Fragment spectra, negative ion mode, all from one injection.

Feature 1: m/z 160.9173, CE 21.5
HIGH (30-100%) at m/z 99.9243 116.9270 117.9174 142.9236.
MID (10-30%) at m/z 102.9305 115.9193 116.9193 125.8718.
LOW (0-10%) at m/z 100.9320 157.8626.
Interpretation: Reads as inorganic or metal-containing ion. The spectrum may be mixed. Elutes at 22 s.

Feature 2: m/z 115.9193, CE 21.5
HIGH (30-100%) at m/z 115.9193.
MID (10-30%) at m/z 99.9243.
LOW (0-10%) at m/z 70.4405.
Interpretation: Reads as inorganic or metal-containing ion. A better scan would help confirm this. Elutes at 23 s.

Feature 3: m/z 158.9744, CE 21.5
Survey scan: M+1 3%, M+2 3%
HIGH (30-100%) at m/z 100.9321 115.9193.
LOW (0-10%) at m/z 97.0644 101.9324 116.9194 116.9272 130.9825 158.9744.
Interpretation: Reads as inorganic or metal-containing ion. Elutes at 23 s.

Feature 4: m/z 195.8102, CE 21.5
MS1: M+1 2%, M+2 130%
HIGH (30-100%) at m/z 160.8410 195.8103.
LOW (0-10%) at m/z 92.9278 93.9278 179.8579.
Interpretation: Reads as inorganic or metal-containing ion. Elutes at 23 s.

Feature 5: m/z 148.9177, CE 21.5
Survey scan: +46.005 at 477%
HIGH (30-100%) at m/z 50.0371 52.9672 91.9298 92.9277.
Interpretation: Reads as inorganic or metal-containing ion. Elutes at 24 s.

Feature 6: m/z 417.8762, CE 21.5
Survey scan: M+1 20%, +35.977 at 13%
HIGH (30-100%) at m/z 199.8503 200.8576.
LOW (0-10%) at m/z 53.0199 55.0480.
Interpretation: Reads as inorganic or metal-containing ion. A better scan would help confirm this. Elutes at 24 s.

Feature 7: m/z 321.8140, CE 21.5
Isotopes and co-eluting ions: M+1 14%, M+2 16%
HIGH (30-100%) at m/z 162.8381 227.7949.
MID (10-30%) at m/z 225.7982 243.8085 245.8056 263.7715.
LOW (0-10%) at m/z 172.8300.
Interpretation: Reads as inorganic or metal-containing ion. Elutes at 25 s.

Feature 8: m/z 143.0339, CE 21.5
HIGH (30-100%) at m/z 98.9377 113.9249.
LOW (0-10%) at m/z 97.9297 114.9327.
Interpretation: Reads as inorganic or metal-containing ion. The spectrum may be mixed. Elutes at 25 s.

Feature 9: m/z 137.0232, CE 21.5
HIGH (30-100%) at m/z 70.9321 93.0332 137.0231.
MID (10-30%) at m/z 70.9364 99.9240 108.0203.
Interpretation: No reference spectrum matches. Formula: undetermined. Precursor loses CO2 to 93.0332. The spectrum may be mixed. Elutes at 32 s.

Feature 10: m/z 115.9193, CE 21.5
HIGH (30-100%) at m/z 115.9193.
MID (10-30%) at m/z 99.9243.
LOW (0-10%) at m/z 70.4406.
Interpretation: Reads as inorganic or metal-containing ion. A better scan would help confirm this. Elutes at 33 s.

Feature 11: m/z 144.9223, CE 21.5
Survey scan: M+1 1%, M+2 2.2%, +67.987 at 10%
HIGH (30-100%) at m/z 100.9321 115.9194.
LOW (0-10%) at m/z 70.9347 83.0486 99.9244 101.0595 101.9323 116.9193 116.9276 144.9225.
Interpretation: Reads as inorganic or metal-containing ion. Elutes at 33 s.

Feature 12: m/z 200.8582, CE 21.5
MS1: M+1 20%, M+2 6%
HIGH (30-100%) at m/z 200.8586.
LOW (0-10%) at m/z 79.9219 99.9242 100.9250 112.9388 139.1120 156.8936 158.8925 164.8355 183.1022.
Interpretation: Reads as inorganic or metal-containing ion. Elutes at 36 s.

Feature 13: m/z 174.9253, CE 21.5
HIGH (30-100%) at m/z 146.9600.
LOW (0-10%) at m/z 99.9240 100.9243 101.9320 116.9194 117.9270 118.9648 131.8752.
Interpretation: Reads as inorganic or metal-containing ion. The spectrum may be mixed. Elutes at 36 s.

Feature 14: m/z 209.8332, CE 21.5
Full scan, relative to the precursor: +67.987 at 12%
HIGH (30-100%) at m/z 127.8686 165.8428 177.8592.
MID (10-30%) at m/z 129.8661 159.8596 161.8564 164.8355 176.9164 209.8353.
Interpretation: Reads as inorganic or metal-containing ion. Elutes at 37 s.

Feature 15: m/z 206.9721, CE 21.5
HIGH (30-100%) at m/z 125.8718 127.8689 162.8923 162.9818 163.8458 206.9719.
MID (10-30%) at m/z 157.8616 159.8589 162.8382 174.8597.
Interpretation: Reads as inorganic or metal-containing ion. Elutes at 38 s.

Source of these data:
Organism or sample type: Solanum lycopersicum
Instrument: Thermo Q Exactive Plus Orbitrap
Strain: Moneymaker
Treatment: hypoxia (48 h waterlogging)
Method: C30 reversed phase, negative mode
Material: roots
Extract: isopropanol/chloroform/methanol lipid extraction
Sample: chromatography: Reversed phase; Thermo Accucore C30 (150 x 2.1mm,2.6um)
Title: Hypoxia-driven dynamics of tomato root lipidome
